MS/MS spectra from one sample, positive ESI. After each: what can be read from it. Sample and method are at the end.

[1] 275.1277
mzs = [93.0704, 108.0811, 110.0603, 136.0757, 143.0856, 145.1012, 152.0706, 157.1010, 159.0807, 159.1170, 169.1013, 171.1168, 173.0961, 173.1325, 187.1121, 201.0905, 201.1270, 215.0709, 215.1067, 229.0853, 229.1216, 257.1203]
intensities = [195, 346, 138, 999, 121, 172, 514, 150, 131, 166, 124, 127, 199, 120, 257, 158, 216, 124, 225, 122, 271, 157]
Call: Mass differences fit C2H4O2 to 215.1067, C2H2O3 to 201.1270, C5H8O4 to 143.0856. Low-mass fragments fit 173.0961 C12H13O+, 169.1013 C13H13+, 159.1170 C12H15+, 159.0807 C11H11O+, 145.1012 C11H13+, 143.0856 C11H11+, 136.0757 C8H10NO+, 110.0603 C6H8NO+, 108.0811 C7H10N+, 93.0704 C7H9+. Commonly read as 136.0757 (tyrosine immonium), though other structures fit. Formula: undetermined. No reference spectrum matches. Elutes at 275 s.

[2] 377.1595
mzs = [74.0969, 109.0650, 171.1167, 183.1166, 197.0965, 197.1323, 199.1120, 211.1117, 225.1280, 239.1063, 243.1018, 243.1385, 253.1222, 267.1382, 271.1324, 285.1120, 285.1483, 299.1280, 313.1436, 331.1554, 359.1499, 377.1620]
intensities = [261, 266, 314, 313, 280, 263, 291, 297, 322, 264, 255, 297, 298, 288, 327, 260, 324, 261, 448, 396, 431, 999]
annotation = ["", "C7H9O+", "C13H15+", "C14H15+", "C14H13O+", "C15H17+", "C14H15O+", "C15H15O+", "C16H17O+", "", "C15H15O3+", "C16H19O2+", "C17H17O2+", "C18H19O2+", "", "", "", "C18H19O4+ loss of C2H6O3", "C19H21O4+ loss of CH2O2 + H2O", "C19H23O5+ loss of CH2O2", "C20H23O6+ loss of H2O", "C20H25O7+ precursor"]
Call: C20H25O7+; most likely C20H24O7 as [M+H]+. No structure assigned. Elutes at 278 s.

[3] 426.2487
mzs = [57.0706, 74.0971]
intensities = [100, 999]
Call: Low-mass fragments fit 74.0971 C4H12N+. Tentative formulas, best first: C22H36NO7+ 0.57. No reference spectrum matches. Elutes at 290 s.

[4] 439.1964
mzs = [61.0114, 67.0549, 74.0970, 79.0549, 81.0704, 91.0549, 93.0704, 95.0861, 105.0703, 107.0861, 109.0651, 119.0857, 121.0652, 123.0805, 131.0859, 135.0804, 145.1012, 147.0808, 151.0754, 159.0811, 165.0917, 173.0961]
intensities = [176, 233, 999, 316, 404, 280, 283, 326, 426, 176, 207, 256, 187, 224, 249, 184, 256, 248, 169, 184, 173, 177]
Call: Low-mass fragments fit 165.0917 C10H13O2+, 145.1012 C11H13+, 131.0859 C10H11+, 123.0805 C8H11O+, 121.0652 C8H9O+, 119.0857 C9H11+, 109.0651 C7H9O+, 107.0861 C8H11+, 105.0703 C8H9+, 95.0861 C7H11+, 93.0704 C7H9+, 91.0549 C7H7+, 81.0704 C6H9+, 79.0549 C6H7+, 74.0970 C4H12N+, 67.0549 C5H7+. Commonly read as 91.0549 (benzyl or tropylium), though other structures fit. Formula: undetermined. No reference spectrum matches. Elutes at 297 s.

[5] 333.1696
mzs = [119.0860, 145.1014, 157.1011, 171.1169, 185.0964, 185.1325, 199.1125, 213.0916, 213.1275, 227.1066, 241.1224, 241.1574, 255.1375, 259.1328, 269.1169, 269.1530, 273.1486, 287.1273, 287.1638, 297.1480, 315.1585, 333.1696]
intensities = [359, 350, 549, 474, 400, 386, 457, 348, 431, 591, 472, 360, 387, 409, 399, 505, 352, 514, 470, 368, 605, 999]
annotation = ["C9H11+", "C11H13+", "C12H13+", "C13H15+", "C13H13O+", "C14H17+", "C14H15O+", "C14H13O2+", "C15H17O+", "C15H15O2+", "C16H17O2+ loss of C3H8O3", "", "", "C16H19O3+ loss of C3H6O2", "", "", "C17H21O3+ loss of C2H4O2", "", "", "", "", "C19H25O5+ precursor"]
Call: The ion is C19H25O5+. Elutes at 310 s.
Chance of each structure for C19H24O5 [M+H]+: 6% Nagilactone g, CC(C)C1OC(=O)C=C2C3(C)CCCC4(C)C(=O)OC(C43)C3OC213 | 4% C=C(C)C1CCC2=CC(CC3(C)CC(=O)C(CC(=O)C1)O3)OC2=O | 90% not listed

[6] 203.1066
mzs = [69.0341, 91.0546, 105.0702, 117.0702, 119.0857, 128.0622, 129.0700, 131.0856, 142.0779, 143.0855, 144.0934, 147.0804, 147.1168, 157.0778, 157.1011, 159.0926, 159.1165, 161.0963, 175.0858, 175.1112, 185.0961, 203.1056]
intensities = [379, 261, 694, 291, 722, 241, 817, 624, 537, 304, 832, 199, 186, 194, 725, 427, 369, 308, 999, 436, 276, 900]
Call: Mass differences fit CO to 175.1112, C2H2O to 161.0963, CO2 to 159.1165, CH2O2 to 157.1011. Low-mass fragments fit 161.0963 C11H13O+, 159.0926 C10H11N2+, 131.0856 C10H11+, 129.0700 C10H9+, 119.0857 C9H11+, 117.0702 C9H9+, 105.0702 C8H9+, 91.0546 C7H7+, 69.0341 C4H5O+. Commonly read as 159.0926 (tryptophan immonium), 91.0546 (benzyl or tropylium), though other structures fit. Formula: undetermined. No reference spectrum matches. Elutes at 312 s.

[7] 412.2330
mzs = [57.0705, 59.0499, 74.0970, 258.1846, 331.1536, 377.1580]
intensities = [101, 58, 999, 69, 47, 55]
annotation = ["C4H9+", "C3H7O+", "C4H12N+", "", "", ""]
Call: Tentative composition C21H34NO7+. Elutes at 326 s.

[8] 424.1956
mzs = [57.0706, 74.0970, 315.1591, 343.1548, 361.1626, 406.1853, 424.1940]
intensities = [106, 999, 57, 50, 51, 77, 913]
annotation = ["C4H9+", "C4H12N+", "", "", "C18H26NaO6+ loss of CH5NO2", "C19H29NNaO7+ loss of H2O", "C19H31NNaO8+ precursor"]
Call: C19H31NNaO8+; most likely C19H31NO8 as [M+Na]+. No structure assigned. Another ion of the same compound would help confirm this. Elutes at 328 s.

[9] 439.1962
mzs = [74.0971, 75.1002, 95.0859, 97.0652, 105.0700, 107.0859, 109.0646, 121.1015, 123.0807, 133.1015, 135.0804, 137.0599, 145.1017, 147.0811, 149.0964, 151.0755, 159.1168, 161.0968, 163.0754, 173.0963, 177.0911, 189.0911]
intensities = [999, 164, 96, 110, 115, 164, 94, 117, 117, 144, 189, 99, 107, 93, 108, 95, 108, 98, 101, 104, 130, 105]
annotation = ["", "", "C7H11+", "C6H9O+", "C8H9+", "C8H11+", "C7H9O+", "C9H13+", "C8H11O+", "C10H13+", "C9H11O+", "C8H9O2+", "C11H13+", "C10H11O+", "C10H13O+", "C9H11O2+", "C12H15+", "C11H13O+", "C10H11O2+", "C12H13O+", "C11H13O2+", "C12H13O2+"]
Call: Tentative composition C22H31O9+. Another ion of the same compound would help confirm this. Elutes at 336 s.

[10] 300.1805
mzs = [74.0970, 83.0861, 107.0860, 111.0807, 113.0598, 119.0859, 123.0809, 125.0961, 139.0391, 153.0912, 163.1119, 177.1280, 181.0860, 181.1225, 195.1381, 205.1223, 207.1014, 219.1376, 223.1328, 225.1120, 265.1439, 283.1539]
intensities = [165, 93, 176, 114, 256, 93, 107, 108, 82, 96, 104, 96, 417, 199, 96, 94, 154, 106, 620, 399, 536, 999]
annotation = ["", "C6H11+", "C8H11+", "C7H11O+", "C6H9O2+", "C9H11+", "C8H11O+", "C8H13O+", "C7H7O3+", "C9H13O2+", "C11H15O+", "C12H17O+", "C10H13O3+", "C11H17O2+", "C12H19O2+", "C13H17O2+ loss of C2H9NO3", "C12H15O3+ loss of C3H11NO2", "", "C13H19O3+ loss of C2H7NO2", "C12H17O4+ loss of C3H9NO", "C15H21O4+ loss of H2O + NH3", ""]
Call: C15H26NO5+; most likely C15H22O5 as [M+NH4]+. No structure assigned. Elutes at 343 s.

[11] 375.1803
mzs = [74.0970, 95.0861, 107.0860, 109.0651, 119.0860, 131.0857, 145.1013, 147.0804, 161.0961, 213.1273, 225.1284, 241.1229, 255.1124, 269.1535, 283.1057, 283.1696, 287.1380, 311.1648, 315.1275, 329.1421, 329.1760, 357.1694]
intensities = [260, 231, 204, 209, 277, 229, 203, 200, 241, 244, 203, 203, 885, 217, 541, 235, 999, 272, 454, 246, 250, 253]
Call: Mass differences fit CH2O2 to 329.1760, CH2O2 + H2O to 311.1648, C6H10O5 to 213.1273. Low-mass fragments fit 161.0961 C11H13O+, 147.0804 C10H11O+, 145.1013 C11H13+, 131.0857 C10H11+, 119.0860 C9H11+, 109.0651 C7H9O+, 107.0860 C8H11+, 95.0861 C7H11+, 74.0970 C4H12N+. Formula: undetermined. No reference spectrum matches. Elutes at 348 s.

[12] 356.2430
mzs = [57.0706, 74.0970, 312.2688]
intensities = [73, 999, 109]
annotation = ["C4H9+", "C4H12N+", ""]
Call: Tentative composition C19H34NO5+. This scan alone may not settle the call. Elutes at 359 s.

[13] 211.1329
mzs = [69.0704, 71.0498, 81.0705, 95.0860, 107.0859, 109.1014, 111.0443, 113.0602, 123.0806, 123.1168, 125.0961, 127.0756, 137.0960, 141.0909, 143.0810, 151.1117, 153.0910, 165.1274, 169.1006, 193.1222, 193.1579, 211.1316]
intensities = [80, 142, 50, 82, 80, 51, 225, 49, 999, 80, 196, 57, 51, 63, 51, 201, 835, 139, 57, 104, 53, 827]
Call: Mass differences fit H2O to 193.1222, CH2O2 to 165.1274, C2H4O2 to 151.1117. Low-mass fragments fit 127.0756 C7H11O2+, 125.0961 C8H13O+, 123.1168 C9H15+, 123.0806 C8H11O+, 111.0443 C6H7O2+, 109.1014 C8H13+, 107.0859 C8H11+, 95.0860 C7H11+, 81.0705 C6H9+, 71.0498 C4H7O+, 69.0704 C5H9+. Formula: undetermined. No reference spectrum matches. Elutes at 362 s.

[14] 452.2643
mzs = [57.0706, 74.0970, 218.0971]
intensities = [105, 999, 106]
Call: Tentative formulas, best first: C24H38NO7+ 0.75. Assuming C24H38NO7+: main product ions: 218.0971 C16H12N+, 57.0706 C4H9+. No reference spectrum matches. Elutes at 400 s.

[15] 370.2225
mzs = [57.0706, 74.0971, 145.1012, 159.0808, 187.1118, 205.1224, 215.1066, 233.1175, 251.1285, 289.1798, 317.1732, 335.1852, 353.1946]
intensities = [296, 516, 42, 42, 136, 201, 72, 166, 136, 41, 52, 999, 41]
annotation = ["C4H9+", "", "C11H13+", "C11H11O+", "C13H15O+", "C13H17O2+", "", "", "C14H19O4+", "C18H25O3+ loss of CH7NO3", "", "", ""]
Call: The ion is C19H32NO6+. Elutes at 403 s.

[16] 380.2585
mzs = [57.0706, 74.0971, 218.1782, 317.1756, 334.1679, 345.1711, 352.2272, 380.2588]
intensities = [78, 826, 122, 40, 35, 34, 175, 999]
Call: Mass differences fit C2H4 to 352.2272. Tentative formulas, best first: C25H34NO2+ 0.89. The first would be C25H33NO2 as [M+H]+. Assuming C25H34NO2+: fragment formulas: 352.2272 C23H30NO2+, 74.0971 C4H12N+, 57.0706 C4H9+. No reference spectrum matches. Elutes at 414 s.

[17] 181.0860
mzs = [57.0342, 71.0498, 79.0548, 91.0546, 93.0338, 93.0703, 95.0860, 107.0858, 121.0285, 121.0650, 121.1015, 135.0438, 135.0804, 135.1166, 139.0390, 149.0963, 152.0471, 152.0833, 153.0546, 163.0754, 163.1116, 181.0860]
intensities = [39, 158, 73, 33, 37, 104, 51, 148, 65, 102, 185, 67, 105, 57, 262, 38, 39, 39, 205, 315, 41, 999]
annotation = ["C3H5O+", "C4H7O+", "C6H7+", "C7H7+ loss of C3H6O3", "C6H5O+ loss of C4H8O2", "C7H9+ loss of C3H4O3", "C7H11+ loss of C3H2O3", "C8H11+ loss of C2H2O3", "C7H5O2+ loss of C3H8O", "C8H9O+ loss of C2H4O2", "", "C8H7O2+ loss of C2H6O", "C9H11O+ loss of CH2O2", "", "C7H7O3+ loss of C3H6", "", "C8H8O3+•", "C9H12O2+•", "C8H9O3+ loss of C2H4", "C10H11O2+ loss of H2O", "", "C10H13O3+ precursor"]
Call: C10H13O3+; most likely C10H12O3 as [M+H]+. No structure assigned. Elutes at 419 s.
Chance of each structure for C10H12O3 [M+H]+: 7% 1-(2,4-Dihydroxyphenyl)-1-butanone, CCCC(=O)c1ccc(O)cc1O | 5% 4-hydroxy-6-[(E)-pent-1-enyl]pyran-2-one, CCCC=Cc1cc(O)cc(=O)o1 | 88% not listed

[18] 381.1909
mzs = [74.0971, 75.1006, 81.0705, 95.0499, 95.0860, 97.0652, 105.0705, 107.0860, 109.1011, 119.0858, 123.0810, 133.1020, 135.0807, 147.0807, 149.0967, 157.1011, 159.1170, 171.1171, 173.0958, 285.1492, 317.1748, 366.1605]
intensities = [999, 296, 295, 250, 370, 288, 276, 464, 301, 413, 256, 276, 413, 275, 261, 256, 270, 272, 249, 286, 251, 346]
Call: Mass differences fit CH2O2 + H2O to 317.1748. Low-mass fragments fit 171.1171 C13H15+, 159.1170 C12H15+, 149.0967 C10H13O+, 147.0807 C10H11O+, 135.0807 C9H11O+, 133.1020 C10H13+, 123.0810 C8H11O+, 119.0858 C9H11+, 109.1011 C8H13+, 107.0860 C8H11+, 105.0705 C8H9+, 97.0652 C6H9O+, 95.0860 C7H11+, 81.0705 C6H9+, 74.0971 C4H12N+. Formula: undetermined. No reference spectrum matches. Elutes at 424 s.

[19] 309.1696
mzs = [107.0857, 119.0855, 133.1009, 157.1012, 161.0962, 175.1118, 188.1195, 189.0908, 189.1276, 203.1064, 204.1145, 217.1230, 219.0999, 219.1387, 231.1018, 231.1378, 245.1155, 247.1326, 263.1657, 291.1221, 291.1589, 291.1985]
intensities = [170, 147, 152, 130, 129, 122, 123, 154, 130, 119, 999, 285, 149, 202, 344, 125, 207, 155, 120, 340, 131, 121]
annotation = ["C8H11+", "C9H11+", "C10H13+", "C12H13+", "C11H13O+", "C12H15O+", "C13H16O+•", "C12H13O2+", "C13H17O+", "C13H15O2+", "C13H16O2+•", "C14H17O2+ loss of C3H8O3", "", "C14H19O2+ loss of C3H6O3", "C14H15O3+ loss of C3H10O2", "C15H19O2+ loss of C2H6O3", "", "", "C16H23O3+ loss of CH2O2", "", "", ""]
Call: C17H25O5+; most likely C17H24O5 as [M+H]+. No structure assigned. Elutes at 425 s.

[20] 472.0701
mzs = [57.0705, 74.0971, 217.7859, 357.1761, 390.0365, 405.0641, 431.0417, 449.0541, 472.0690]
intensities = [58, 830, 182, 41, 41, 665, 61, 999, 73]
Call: Low-mass fragments fit 74.0971 C4H12N+, 57.0705 C4H9+. Formula: undetermined. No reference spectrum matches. Elutes at 440 s.

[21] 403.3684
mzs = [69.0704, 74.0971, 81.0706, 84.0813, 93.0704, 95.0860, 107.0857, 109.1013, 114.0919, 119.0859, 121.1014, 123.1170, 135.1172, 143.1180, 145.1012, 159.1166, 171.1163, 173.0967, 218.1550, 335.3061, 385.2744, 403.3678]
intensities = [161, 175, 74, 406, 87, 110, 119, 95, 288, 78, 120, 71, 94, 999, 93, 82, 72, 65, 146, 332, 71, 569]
annotation = ["C5H9+", "C4H12N+", "C6H9+", "C5H10N+", "C7H9+", "C7H11+", "C8H11+", "C8H13+", "C6H12NO+", "C9H11+", "C9H13+", "C9H15+", "C10H15+", "C7H15N2O+", "C11H13+", "C12H15+", "", "C12H13O+", "C14H20NO+", "C21H39N2O+ loss of C5H8", "", "C26H47N2O+ precursor"]
Call: C26H47N2O+; most likely C26H46N2O as [M+H]+. No structure assigned. Elutes at 442 s.

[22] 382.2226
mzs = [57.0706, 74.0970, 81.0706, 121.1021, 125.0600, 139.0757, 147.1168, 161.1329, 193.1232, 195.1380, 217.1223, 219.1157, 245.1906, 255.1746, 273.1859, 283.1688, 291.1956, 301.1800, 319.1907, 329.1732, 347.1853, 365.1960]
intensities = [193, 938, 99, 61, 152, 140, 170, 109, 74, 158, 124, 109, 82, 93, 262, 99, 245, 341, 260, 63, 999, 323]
annotation = ["C4H9+", "", "C6H9+", "C9H13+", "C7H9O2+", "C8H11O2+", "C11H15+", "C12H17+", "C12H17O2+", "C12H19O2+", "C14H17O2+", "", "C17H25O+", "C18H23O+", "C18H25O2+", "", "C18H27O3+ loss of C2H5NO3", "C19H25O3+ loss of CH7NO3", "C19H27O4+ loss of CH5NO2", "", "", ""]
Call: The ion is C20H32NO6+. Elutes at 446 s.

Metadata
Source given for the study: environmental samples
Instrument: Q Exactive HF
Preparation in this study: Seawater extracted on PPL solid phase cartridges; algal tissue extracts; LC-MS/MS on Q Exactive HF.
Water position: Benthos
Material: seawater dissolved organic matter
Setting: kelp forest site 2
Extract: PPL solid phase extraction
Dataset: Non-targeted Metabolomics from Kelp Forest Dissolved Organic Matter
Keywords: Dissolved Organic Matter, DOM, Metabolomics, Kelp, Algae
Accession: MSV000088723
